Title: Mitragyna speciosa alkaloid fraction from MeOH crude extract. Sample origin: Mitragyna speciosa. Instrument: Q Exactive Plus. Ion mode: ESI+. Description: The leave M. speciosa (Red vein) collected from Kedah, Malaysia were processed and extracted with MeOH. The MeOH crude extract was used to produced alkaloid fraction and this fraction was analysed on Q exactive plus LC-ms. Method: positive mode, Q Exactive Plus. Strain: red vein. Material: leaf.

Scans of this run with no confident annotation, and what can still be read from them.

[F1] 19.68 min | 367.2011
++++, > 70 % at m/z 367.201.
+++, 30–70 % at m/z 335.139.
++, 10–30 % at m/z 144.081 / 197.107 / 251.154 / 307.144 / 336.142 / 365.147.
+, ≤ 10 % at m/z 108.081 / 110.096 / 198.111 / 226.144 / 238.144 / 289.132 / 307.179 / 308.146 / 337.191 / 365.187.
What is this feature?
C22H27N2O3+; most likely C22H26N2O3 as [M+H]+. No structure assigned.
Peak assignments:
  108.081 C7H10N+
  110.096 C7H12N+
  144.081 C10H10N+
  197.107 C13H13N2+
  226.144 C12H20NO3+
  238.144 C13H20NO3+
  251.154 C17H19N2+
  307.144 C19H19N2O2+ (C3H8O lost)
  307.179 C20H23N2O+ (C2H4O2 lost)
  337.191 C21H25N2O2+ (CH2O lost)
  367.201 C22H27N2O3+ (precursor)

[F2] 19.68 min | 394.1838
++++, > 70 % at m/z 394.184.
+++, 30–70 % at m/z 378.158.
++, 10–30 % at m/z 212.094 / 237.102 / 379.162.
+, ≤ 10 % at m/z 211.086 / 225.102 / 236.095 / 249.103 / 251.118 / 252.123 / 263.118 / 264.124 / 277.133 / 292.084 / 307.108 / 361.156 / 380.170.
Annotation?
Ion formula probably C23H25N2O4+. The selected precursor is its M+1 isotope peak.

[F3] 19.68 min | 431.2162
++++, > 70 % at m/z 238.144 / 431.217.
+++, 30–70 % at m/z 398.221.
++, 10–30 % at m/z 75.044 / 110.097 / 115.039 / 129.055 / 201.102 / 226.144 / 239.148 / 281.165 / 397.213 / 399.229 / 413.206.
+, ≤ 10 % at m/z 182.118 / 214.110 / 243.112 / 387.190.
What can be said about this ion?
[M+H]+ of C23H30N2O6; a weak lead is CCC1CN2CCC3(OO)C(=Nc4cccc(OC)c43)C2CC1C(=COC)C(=O)OC or something close to it. Likely class: Corynanthean-type alkaloids.
Ranked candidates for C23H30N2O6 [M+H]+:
  CCC1CN2CCC3(OO)C(=Nc4cccc(OC)c43)C2CC1C(=COC)C(=O)OC (17%)
  none of these (83%)
Peak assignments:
  75.044 C3H7O2+
  110.097 C7H12N+
  115.039 C5H7O3+
  129.055 C6H9O3+
  182.118 C10H16NO2+
  201.102 C12H13N2O+
  214.110 C13H14N2O+•
  226.144 C12H20NO3+
  238.144 C13H20NO3+
  243.112 C14H15N2O2+
  281.165 C18H21N2O+
  387.190 C21H27N2O5+ (C2H4O lost)
  413.206 C23H29N2O5+ (H2O lost)
  431.217 C23H31N2O6+ (precursor)

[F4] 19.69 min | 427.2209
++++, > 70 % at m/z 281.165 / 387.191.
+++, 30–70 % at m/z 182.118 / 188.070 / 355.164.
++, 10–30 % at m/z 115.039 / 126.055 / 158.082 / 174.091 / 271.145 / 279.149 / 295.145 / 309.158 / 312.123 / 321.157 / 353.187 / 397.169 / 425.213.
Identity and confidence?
Precursor loses C6H10O4 to 281.165. Small ions: 158.082 C7H12NO3+, 115.039 C5H7O3+.

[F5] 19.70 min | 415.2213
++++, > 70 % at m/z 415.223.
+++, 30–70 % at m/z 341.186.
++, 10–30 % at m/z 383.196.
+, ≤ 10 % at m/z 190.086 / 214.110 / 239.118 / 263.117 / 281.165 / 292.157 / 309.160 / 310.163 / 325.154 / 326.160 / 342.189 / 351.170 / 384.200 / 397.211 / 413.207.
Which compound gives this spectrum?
[M+H]+ of C23H30N2O5; a weak lead is 7-Hydroxymitragynine, CCC1CN2CCC3(O)C(=Nc4cccc(OC)c43)C2CC1C(=COC)C(=O)OC or something close to it.
Peak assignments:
  190.086 C11H12NO2+
  214.110 C13H14N2O+•
  239.118 C15H15N2O+
  281.165 C18H21N2O+
  292.157 C19H20N2O+•
  309.160 C19H21N2O2+
  325.154 C19H21N2O3+ (C4H10O2 lost)
  341.186 C20H25N2O3+ (C3H6O2 lost)
  351.170 C21H23N2O3+ (C2H8O2 lost)
  383.196 C22H27N2O4+ (CH4O lost)
  397.211 C23H29N2O4+ (H2O lost)
  415.223 C23H31N2O5+ (precursor)

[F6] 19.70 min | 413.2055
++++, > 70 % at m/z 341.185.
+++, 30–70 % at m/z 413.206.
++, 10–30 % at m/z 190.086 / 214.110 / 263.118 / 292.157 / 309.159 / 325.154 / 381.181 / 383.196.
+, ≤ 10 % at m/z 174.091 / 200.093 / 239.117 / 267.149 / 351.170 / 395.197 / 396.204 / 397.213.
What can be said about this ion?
Ion formula probably C23H29N2O5+.
Peak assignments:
  174.091 C11H12NO+
  190.086 C11H12NO2+
  214.110 C13H14N2O+•
  239.117 C15H15N2O+
  263.118 C17H15N2O+
  267.149 C17H19N2O+
  292.157 C19H20N2O+•
  309.159 C19H21N2O2+
  325.154 C19H21N2O3+ (C4H8O2 lost)
  341.185 C20H25N2O3+ (C3H4O2 lost)
  351.170 C21H23N2O3+ (C2H6O2 lost)
  381.181 C22H25N2O4+ (CH4O lost)
  383.196 C22H27N2O4+ (CH2O lost)
  395.197 C23H27N2O4+ (H2O lost)
  413.206 C23H29N2O5+ (precursor)

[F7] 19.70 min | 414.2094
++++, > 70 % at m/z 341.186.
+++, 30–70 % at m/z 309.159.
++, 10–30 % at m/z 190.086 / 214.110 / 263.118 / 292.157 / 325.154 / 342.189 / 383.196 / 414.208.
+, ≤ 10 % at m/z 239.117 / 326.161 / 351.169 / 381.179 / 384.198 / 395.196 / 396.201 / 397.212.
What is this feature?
C23H29N2O5+; most likely C23H28N2O5 as [M+H]+. No structure assigned. The selected precursor is its M+1 isotope peak.

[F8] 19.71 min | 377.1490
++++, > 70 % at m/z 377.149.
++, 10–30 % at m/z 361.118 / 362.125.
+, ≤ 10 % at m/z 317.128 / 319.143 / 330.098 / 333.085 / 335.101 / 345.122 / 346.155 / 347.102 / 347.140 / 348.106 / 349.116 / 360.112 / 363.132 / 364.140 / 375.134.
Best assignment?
Formula candidates: C22H21N2O4+ (score 0.66, explains 85%); C13H31O8P2+ (score 0.12, explains 91%). If right, neutral C22H20N2O4, [M+H]+. Under C22H21N2O4+: fragment formulas: 363.132 C21H19N2O4+, 361.118 C21H17N2O4+, 347.140 C21H19N2O3+, 347.102 C20H15N2O4+, 345.122 C21H17N2O3+, 335.101 C19H15N2O4+, 333.085 C19H13N2O4+, 319.143 C20H19N2O2+, 317.128 C20H17N2O2+.

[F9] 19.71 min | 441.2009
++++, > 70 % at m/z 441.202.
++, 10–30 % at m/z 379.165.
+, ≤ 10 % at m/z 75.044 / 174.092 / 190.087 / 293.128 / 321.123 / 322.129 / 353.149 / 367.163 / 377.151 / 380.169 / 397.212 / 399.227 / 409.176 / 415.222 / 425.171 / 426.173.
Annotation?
Precursor loses CH4O to 409.176, CO2 to 397.212. Small ions: 75.044 C3H7O2+. Formula candidates: C24H29N2O6+ (score 0.14, explains 83%).

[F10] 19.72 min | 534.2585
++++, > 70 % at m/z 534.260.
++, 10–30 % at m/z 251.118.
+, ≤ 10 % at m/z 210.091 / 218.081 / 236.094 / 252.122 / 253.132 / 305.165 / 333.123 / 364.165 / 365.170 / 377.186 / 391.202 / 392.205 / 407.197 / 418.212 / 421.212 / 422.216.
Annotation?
Ion formula probably C30H36N3O6+.
Peak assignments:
  210.091 C14H12NO+
  218.081 C12H12NO3+
  251.118 C16H15N2O+
  305.165 C20H21N2O+
  333.123 C20H17N2O3+
  364.165 C21H22N3O3+
  377.186 C23H25N2O3+
  391.202 C24H27N2O3+
  407.197 C24H27N2O4+
  418.212 C25H28N3O3+
  421.212 C25H29N2O4+
  534.260 C30H36N3O6+ (precursor)

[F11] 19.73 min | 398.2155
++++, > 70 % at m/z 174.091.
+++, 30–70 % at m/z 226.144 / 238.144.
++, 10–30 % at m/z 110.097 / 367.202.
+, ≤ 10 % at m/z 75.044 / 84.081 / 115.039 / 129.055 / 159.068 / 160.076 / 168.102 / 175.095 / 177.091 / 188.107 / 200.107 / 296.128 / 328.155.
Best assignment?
C23H29N2O4+; most likely C23H28N2O4 as [M+H]+. No structure assigned. The selected precursor is its M+1 isotope peak.

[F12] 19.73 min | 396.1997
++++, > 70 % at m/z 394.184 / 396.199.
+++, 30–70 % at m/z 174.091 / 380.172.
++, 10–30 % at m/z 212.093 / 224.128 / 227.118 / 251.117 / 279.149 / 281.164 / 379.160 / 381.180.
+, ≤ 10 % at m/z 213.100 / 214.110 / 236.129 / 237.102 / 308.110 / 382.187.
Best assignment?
Likely metal adduct ion.

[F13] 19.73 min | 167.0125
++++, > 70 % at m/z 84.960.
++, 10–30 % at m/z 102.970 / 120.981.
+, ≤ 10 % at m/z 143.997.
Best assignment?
Likely inorganic or metal-containing ion.

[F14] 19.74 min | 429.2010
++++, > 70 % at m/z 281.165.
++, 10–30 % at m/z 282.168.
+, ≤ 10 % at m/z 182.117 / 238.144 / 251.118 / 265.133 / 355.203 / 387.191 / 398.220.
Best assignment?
C23H29N2O6+; most likely C23H28N2O6 as [M+H]+. No structure assigned.
Peak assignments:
  182.117 C10H16NO2+
  238.144 C13H20NO3+
  251.118 C16H15N2O+
  281.165 C18H21N2O+
  387.191 C21H27N2O5+ (C2H2O lost)

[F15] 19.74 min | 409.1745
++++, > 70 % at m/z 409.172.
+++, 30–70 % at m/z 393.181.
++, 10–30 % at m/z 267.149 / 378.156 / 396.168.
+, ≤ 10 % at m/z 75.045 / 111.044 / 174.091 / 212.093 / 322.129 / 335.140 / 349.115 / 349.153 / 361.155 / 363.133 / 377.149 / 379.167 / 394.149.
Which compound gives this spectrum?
Precursor loses CH4O to 377.149, C2H6O to 363.133, C2H4O2 to 349.153. Small ions: 111.044 C6H7O2+, 75.045 C3H7O2+.

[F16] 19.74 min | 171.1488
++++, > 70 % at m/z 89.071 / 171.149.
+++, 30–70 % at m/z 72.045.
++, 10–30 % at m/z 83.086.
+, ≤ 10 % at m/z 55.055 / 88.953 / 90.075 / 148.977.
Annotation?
C9H19N2O+; most likely C9H18N2O as [M+H]+. No structure assigned.
Ranked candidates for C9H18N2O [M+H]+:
  3-Cyclohexyl-1,1-dimethylurea, CN(C)C(=O)NC1CCCCC1 (14%)
  none of these (86%)
Peak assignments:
  55.055 C4H7+
  72.045 C3H6NO+ (C6H13N lost)
  83.086 C6H11+ (C3H8N2O lost)
  89.071 C3H9N2O+ (C6H10 lost)
  171.149 C9H19N2O+ (precursor)

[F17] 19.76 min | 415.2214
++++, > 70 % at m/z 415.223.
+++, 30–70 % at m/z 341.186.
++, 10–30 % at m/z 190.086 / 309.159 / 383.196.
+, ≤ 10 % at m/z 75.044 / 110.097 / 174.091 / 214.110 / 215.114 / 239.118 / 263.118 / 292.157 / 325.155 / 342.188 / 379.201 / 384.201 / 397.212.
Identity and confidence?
[M+H]+ of C23H30N2O5; a weak lead is 7-Hydroxymitragynine, CCC1CN2CCC3(O)C(=Nc4cccc(OC)c43)C2CC1C(=COC)C(=O)OC or something close to it.
Peak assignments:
  75.044 C3H7O2+
  110.097 C7H12N+
  174.091 C11H12NO+
  190.086 C11H12NO2+
  214.110 C13H14N2O+•
  239.118 C15H15N2O+
  292.157 C19H20N2O+•
  309.159 C19H21N2O2+
  325.155 C19H21N2O3+ (C4H10O2 lost)
  341.186 C20H25N2O3+ (C3H6O2 lost)
  379.201 C23H27N2O3+ (2 H2O lost)
  383.196 C22H27N2O4+ (CH4O lost)
  397.212 C23H29N2O4+ (H2O lost)
  415.223 C23H31N2O5+ (precursor)

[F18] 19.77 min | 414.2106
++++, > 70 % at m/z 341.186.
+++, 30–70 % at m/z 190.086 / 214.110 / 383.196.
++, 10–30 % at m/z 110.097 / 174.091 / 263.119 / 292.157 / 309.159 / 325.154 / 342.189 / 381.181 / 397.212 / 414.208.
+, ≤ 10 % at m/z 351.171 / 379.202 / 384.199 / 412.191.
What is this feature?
C23H29N2O5+; most likely C23H28N2O5 as [M+H]+. No structure assigned. The selected precursor is its M+1 isotope peak.

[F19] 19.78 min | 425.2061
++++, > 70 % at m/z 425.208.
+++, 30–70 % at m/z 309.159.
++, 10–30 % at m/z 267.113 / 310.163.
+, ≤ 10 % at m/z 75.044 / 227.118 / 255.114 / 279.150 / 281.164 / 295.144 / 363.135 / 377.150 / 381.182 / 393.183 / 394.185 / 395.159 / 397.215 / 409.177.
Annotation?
Precursor loses C6H10O4 to 279.150. Small ions: 75.044 C3H7O2+. Formula candidates: C24H29N2O5+ (score 0.26, explains 89%).

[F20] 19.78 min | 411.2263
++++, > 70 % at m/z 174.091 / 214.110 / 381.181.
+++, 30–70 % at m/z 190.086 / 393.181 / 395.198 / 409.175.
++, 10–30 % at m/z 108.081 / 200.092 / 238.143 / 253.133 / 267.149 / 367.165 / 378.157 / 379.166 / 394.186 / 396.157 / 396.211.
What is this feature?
Small ions: 108.081 C7H10N+.

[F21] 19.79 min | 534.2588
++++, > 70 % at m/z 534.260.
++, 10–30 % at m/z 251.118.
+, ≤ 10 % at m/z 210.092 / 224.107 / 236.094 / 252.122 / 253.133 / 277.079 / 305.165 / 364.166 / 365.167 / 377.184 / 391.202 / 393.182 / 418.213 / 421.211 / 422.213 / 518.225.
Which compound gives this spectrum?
Ion formula probably C30H36N3O6+.
Peak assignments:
  210.092 C14H12NO+
  224.107 C15H14NO+
  236.094 C15H12N2O+•
  251.118 C16H15N2O+
  253.133 C16H17N2O+
  305.165 C20H21N2O+
  364.166 C21H22N3O3+
  391.202 C24H27N2O3+
  393.182 C23H25N2O4+
  418.213 C25H28N3O3+
  421.211 C25H29N2O4+
  534.260 C30H36N3O6+ (precursor)

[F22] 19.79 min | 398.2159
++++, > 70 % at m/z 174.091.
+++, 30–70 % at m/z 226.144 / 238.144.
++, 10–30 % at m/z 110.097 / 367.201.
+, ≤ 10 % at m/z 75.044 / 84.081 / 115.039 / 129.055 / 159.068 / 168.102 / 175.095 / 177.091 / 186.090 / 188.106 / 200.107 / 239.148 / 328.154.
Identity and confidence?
C23H29N2O4+; most likely C23H28N2O4 as [M+H]+. No structure assigned. The selected precursor is its M+1 isotope peak.

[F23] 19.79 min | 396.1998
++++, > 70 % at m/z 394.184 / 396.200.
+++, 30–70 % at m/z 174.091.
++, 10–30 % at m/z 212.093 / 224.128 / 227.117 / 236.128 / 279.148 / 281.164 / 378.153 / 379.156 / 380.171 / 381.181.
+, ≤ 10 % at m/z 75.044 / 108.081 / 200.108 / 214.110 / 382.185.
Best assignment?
Likely metal adduct ion.

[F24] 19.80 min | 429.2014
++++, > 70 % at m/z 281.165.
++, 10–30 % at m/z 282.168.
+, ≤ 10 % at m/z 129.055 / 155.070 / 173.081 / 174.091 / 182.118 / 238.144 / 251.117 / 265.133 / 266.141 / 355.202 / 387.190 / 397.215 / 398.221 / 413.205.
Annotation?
C23H29N2O6+; most likely C23H28N2O6 as [M+H]+. No structure assigned.
Peak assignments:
  155.070 C8H11O3+
  174.091 C11H12NO+
  182.118 C10H16NO2+
  238.144 C13H20NO3+
  251.117 C16H15N2O+
  265.133 C17H17N2O+
  281.165 C18H21N2O+
  387.190 C21H27N2O5+ (C2H2O lost)

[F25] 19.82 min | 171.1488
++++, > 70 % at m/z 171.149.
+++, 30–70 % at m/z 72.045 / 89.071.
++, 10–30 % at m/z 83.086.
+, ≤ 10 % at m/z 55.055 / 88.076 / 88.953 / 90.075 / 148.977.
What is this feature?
C9H19N2O+; most likely C9H18N2O as [M+H]+. No structure assigned.
Ranked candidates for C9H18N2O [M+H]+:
  3-Cyclohexyl-1,1-dimethylurea, CN(C)C(=O)NC1CCCCC1 (14%)
  none of these (86%)
Peak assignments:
  55.055 C4H7+
  72.045 C3H6NO+ (C6H13N lost)
  83.086 C6H11+ (C3H8N2O lost)
  89.071 C3H9N2O+ (C6H10 lost)
  171.149 C9H19N2O+ (precursor)
